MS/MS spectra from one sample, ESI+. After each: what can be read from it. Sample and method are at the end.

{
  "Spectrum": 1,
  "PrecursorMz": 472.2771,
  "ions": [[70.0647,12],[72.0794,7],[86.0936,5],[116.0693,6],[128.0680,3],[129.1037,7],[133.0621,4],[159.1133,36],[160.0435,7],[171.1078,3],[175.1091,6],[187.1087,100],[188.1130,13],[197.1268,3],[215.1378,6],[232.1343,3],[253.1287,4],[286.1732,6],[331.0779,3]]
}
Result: Likely formula C21H37N5O7 ([M+H]+, ion C21H38N5O7+). Class: Polypeptides. This scan alone may not settle the call. RT 2.7 min.

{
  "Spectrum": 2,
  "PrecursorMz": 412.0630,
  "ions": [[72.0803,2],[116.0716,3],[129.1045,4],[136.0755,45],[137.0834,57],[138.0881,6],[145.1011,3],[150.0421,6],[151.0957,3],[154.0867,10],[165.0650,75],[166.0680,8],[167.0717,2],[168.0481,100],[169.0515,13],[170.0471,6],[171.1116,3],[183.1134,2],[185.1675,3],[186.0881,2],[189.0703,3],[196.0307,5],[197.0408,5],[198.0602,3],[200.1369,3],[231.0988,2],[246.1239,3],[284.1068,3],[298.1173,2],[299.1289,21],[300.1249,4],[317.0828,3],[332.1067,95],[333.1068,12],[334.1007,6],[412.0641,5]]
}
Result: Neutral losses: SO3 to 332.1067. Small ions: 154.0867 C8H12NO2+, 136.0755 C8H10NO+. Formula: undetermined. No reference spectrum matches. RT 2.7 min.

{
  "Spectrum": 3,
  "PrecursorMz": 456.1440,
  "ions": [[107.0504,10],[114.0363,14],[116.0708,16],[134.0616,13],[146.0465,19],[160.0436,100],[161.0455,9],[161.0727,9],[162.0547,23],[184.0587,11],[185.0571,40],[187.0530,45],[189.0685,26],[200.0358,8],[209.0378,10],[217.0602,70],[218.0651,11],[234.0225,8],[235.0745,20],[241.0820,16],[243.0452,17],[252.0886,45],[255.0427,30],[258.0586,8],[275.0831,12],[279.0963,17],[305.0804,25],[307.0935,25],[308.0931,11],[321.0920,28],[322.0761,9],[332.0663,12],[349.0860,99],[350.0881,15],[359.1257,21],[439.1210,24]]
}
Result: Peaks explained: 349.0860 C16H17N2O5S+, 255.0427 C10H11N2O4S+, 217.0602 C11H9N2O3+, 189.0685 C7H13N2O2S+, 187.0530 C7H11N2O2S+, 160.0436 C6H10NO2S+. Tentative composition C19H26N3O8S+. RT 3.0 min.

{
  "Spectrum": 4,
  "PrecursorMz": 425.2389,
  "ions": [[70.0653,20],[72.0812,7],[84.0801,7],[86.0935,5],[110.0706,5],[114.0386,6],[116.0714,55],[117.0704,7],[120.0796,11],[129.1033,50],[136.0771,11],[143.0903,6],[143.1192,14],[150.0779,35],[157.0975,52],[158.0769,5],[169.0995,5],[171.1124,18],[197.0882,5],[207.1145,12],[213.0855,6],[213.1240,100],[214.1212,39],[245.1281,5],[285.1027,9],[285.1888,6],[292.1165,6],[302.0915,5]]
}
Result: Tentative composition C20H33N4O6+. RT 2.9 min.

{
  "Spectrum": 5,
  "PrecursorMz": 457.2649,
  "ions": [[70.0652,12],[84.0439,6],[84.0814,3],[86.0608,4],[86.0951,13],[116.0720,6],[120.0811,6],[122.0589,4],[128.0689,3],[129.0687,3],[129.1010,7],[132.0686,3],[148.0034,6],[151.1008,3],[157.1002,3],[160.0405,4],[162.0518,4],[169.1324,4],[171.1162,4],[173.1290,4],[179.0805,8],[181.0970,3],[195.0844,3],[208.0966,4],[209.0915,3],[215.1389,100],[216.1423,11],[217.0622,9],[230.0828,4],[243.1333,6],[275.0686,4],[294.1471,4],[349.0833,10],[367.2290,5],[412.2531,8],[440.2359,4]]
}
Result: Tentative composition C21H37N4O7+. This scan alone may not settle the call. RT 2.8 min.

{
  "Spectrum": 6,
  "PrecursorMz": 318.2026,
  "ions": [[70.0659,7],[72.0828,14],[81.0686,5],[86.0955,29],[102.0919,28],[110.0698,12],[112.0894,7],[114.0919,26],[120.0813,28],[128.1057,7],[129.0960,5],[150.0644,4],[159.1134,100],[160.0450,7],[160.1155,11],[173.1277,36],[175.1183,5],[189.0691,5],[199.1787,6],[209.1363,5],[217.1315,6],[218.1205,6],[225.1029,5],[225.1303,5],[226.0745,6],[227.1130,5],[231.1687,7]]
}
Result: Likely formula C14H27N3O5 ([M+H]+, ion C14H28N3O5+). This scan alone may not settle the call. RT 2.7 min.

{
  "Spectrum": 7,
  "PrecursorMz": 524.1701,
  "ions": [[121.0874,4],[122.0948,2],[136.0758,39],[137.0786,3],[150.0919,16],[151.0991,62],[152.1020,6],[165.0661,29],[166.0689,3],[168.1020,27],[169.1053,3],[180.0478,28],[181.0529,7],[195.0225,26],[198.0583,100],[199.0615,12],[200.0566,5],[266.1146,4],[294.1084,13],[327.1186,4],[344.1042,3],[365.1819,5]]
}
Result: Tentative composition C23H30N3O9S+. RT 2.7 min.

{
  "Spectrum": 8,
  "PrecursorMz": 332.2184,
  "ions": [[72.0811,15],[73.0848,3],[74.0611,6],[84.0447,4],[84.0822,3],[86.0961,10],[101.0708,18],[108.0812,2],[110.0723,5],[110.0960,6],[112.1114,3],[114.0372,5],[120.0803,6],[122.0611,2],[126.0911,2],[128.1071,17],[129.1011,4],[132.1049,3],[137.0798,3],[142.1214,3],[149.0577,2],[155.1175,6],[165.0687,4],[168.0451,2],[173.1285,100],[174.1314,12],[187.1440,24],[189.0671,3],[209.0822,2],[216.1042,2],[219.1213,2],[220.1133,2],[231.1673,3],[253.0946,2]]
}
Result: Peaks explained: 187.1440 C9H19N2O2+, 173.1285 C8H17N2O2+. Likely formula C15H29N3O5 ([M+H]+, ion C15H30N3O5+). Class: Carboxylic acids and derivatives. RT 2.7 min.
Candidates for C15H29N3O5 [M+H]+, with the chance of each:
Thr-Val-Ile, CCC(C)C(NC(=O)C(NC(=O)C(N)C(C)O)C(C)C)C(=O)O: 0.19
Thr-Val-Leu, CC(C)CC(NC(=O)C(NC(=O)C(N)C(C)O)C(C)C)C(=O)O: 0.17
something else: 0.64

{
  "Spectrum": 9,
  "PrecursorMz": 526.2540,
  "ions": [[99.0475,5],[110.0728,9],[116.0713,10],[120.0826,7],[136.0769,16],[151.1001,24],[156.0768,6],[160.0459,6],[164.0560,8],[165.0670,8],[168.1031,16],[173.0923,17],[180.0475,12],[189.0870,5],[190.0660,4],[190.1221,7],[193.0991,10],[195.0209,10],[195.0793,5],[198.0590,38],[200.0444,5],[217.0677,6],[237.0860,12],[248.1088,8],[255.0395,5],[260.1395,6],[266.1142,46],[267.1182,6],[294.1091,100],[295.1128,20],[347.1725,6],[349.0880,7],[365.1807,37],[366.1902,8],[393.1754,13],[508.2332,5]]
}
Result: Small ions: 173.0923 C7H13N2O3+, 156.0768 C6H10N3O2+. Formula: undetermined. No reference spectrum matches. RT 2.8 min.

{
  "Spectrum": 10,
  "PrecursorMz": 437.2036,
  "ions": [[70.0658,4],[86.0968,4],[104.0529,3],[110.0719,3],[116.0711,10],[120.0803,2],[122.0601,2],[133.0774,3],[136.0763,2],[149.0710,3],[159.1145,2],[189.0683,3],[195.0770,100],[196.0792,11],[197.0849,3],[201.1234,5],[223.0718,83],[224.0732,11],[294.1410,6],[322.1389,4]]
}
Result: Tentative composition C20H29N4O7+. RT 2.8 min.

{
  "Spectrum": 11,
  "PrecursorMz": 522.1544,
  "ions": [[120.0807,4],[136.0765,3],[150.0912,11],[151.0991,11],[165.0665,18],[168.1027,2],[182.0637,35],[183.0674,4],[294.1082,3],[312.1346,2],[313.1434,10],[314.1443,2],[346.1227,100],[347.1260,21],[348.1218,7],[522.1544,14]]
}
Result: Neutral losses: C6H8O6 to 346.1227. Likely formula C23H27N3O9S ([M+H]+, ion C23H28N3O9S+). Class: Organooxygen compounds. RT 2.9 min.

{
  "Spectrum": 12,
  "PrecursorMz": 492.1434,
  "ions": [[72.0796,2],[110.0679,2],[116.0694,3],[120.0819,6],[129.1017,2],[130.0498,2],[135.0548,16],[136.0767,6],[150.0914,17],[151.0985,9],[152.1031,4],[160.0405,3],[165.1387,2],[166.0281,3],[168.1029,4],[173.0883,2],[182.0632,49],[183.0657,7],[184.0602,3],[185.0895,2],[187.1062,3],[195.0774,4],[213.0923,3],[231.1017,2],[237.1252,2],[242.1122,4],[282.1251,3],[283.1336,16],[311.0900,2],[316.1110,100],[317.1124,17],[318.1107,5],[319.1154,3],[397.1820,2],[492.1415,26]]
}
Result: Neutral losses: C6H8O6 to 316.1110. Tentative composition C22H26N3O8S+. RT 2.9 min.
Candidates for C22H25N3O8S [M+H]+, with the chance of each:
COc1c(C)cnc(CSc2nc3ccc(OC4OC(C(=O)O)C(O)C(O)C4O)cc3[nH]2)c1C (in silico): 0.17
something else: 0.83

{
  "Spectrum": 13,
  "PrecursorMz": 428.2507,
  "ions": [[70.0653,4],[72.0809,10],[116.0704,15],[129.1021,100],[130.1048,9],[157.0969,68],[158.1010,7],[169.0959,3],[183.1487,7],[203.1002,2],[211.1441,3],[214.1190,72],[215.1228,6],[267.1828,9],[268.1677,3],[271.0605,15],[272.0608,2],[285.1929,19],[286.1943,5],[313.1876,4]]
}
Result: [M+H]+ of C19H33N5O6; a weak lead is CC(C)C(NC(=O)CN)C(=O)NCC(=O)NC(C(=O)N1CCCC1C(=O)O)C(C)C or something close to it. RT 2.9 min.
Candidates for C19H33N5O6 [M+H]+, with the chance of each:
CC(C)C(NC(=O)CN)C(=O)NCC(=O)NC(C(=O)N1CCCC1C(=O)O)C(C)C: 0.61
something else: 0.39

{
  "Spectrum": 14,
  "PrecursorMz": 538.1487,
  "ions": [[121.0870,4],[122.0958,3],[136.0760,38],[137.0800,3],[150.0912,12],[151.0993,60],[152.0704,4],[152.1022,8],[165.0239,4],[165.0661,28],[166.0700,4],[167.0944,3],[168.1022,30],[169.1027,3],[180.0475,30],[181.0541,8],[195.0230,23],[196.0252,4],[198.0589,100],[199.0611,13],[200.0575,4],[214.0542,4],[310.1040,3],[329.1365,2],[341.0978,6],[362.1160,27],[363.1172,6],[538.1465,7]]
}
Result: Neutral losses: C6H8O6 to 362.1160. Tentative composition C23H28N3O10S+. RT 2.6 min.

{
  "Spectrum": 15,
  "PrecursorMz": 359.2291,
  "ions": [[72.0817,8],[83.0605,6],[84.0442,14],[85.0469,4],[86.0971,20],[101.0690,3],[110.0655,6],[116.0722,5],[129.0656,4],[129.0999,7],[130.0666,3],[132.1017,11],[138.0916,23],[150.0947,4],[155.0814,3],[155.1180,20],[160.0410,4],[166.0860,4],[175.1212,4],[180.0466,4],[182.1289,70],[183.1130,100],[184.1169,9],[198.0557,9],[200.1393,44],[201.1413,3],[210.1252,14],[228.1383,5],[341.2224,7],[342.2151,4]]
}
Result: [M+H]+ of C16H30N4O5; a weak lead is Gln-Val-Leu, CC(C)CC(NC(=O)C(NC(=O)C(N)CCC(N)=O)C(C)C)C(=O)O or something close to it. RT 2.6 min.
Candidates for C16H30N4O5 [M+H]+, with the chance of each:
Gln-Val-Leu, CC(C)CC(NC(=O)C(NC(=O)C(N)CCC(N)=O)C(C)C)C(=O)O: 0.37
Gln-Val-Ile, CCC(C)C(NC(=O)C(NC(=O)C(N)CCC(N)=O)C(C)C)C(=O)O: 0.11
something else: 0.52

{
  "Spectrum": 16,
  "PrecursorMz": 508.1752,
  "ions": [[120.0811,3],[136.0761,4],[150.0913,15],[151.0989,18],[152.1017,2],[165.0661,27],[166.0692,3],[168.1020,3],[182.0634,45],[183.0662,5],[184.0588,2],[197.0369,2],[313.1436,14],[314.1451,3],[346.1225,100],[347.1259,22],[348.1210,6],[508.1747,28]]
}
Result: Neutral losses: C6H10O5 to 346.1225. Fragment formulas: 346.1225 C17H20N3O3S+, 182.0634 C9H12NOS+. Tentative composition C23H30N3O8S+. RT 3.0 min.
Candidates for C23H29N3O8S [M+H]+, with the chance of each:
COc1cc2[nH]c(SCc3ncc(C)c(OC)c3C)nc2cc1OC1OC(CO)C(O)C(O)C1O (in silico): 0.11
something else: 0.89

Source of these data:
Sample origin: Acinonyx jubatus
Mass spectrometer: maXis
Preparation in this study: Fecal samples dried, extracted with cold 50% methanol, homogenized and centrifuged. UHPLC with a Kinetex C18 column, water/acetonitrile with 0.1% formic acid gradient, Bruker maXis Q-TOF, positive mode data-dependent MS/MS.
Sample metadata: method: C18 UHPLC, maXis Q-TOF, positive mode; material: feces; treatment: beef-only diet; extract: 50% methanol
Data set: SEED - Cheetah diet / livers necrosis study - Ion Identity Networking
